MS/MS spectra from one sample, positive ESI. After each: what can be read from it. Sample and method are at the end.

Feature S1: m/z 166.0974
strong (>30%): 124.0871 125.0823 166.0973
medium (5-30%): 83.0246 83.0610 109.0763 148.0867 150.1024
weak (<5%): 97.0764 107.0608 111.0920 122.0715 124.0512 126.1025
Ion C8H12N3O+, likely [M+H]+ of C8H11N3O; structure open. Elutes at 433 s.
Annotated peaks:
166.0973 C8H12N3O+ precursor
148.0867 C8H10N3+ (loss of H2O)
124.0871 C6H10N3+ (loss of C2H2O)
109.0763 C6H9N2+ (loss of C2H3NO)
83.0610 C4H7N2+ (loss of C4H5NO)
83.0246 C3H3N2O+ (loss of C5H9N)
Ranked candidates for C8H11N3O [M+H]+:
N-(2,5-dimethylpyrimidin-4-yl)acetamide, CC(=O)Nc1nc(C)ncc1C (in silico): 9%
CC(=O)Nc1cnc(C)nc1C (in silico): 4%
CC(=O)Nc1nc(C)cnc1C (in silico): 4%
not listed: 83%

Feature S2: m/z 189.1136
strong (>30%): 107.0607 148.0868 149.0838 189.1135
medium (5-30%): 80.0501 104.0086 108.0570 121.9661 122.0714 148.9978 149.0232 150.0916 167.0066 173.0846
Ion formula probably C10H13N4+. Elutes at 437 s.
Annotated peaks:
189.1135 C10H13N4+ precursor
148.0868 C8H10N3+ (loss of C2H3N)
122.0714 C6H8N3+ (loss of C4H5N)
107.0607 C6H7N2+ (loss of C4H6N2)
80.0501 C5H6N+ (loss of C5H7N3)

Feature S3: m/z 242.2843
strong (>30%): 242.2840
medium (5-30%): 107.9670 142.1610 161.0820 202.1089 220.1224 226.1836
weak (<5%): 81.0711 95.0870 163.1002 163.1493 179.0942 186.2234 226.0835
Ion formula probably C16H36N+. Elutes at 428 s.

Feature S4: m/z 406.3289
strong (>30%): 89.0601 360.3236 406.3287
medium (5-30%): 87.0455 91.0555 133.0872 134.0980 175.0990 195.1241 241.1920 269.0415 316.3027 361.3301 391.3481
Neutral losses: CH2O2 to 360.3236. Low-mass fragments fit 89.0601 C4H9O2+. Possible markers: 89.0601 (polyethylene glycol unit). Elutes at 435 s.

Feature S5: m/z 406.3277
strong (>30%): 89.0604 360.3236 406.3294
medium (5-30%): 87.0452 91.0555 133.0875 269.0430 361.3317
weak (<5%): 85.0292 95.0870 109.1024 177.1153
Neutral losses: CH2O2 to 360.3236. Low-mass fragments fit 89.0604 C4H9O2+. Possible markers: 89.0604 (polyethylene glycol unit). Elutes at 429 s.

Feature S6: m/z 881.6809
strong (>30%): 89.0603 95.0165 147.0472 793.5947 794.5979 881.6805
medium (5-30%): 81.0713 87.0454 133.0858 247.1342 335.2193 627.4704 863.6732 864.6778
Neutral losses: H2O to 863.6732. Low-mass fragments fit 133.0858 C6H13O3+, 89.0603 C4H9O2+. Possible markers: 133.0858 (polyethylene glycol unit), 89.0603 (polyethylene glycol unit). Elutes at 429 s.

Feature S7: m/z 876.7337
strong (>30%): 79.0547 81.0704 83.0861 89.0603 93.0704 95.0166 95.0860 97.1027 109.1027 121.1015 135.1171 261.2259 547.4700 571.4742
Low-mass fragments fit 135.1171 C10H15+, 121.1015 C9H13+, 95.0860 C7H11+, 93.0704 C7H9+, 89.0603 C4H9O2+, 83.0861 C6H11+, 81.0704 C6H9+, 79.0547 C6H7+. Possible markers: 89.0603 (polyethylene glycol unit). Elutes at 431 s.

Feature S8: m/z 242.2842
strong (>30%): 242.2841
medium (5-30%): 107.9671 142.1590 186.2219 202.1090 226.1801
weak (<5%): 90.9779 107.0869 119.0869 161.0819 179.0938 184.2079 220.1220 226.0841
Composition C16H36N+; not identified further. Elutes at 439 s.

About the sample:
Source given for the study: environmental samples
Mass spectrometer: Q-Exactive
Preparation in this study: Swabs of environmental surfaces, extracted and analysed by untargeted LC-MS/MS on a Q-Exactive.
Material: environmental swab
Setting: human habitat
Study: MS Human Habitat Group 2
Keywords: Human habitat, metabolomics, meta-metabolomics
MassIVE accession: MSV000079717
